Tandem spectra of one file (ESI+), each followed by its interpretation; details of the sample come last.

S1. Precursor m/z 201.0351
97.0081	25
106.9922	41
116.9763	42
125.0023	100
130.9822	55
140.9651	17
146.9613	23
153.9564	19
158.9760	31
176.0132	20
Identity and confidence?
Reads as inorganic or metal-containing ion. (p = 0.80). It comes off at 1.1 min.

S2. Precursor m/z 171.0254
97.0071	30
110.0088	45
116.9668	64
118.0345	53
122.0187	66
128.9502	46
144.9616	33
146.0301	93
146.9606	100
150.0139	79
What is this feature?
No confident formula. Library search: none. It comes off at 1.3 min.

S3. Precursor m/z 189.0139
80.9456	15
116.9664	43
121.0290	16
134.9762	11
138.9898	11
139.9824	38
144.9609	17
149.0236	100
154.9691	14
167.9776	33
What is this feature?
Reads as inorganic or metal-containing ion. (p = 0.80). It comes off at 1.7 min.

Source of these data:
Organism or sample type: Taonia atomaria
Instrument: LCMS-qTOF
Preparation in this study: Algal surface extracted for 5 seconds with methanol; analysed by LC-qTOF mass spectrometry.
Material: algal surface extract
Extract: methanol, 5 s surface rinse
Title: Taonia atomaria COHESION project surface extract
Keywords: Seaweed, Surface, Brown algae, Surface metabolites
MassIVE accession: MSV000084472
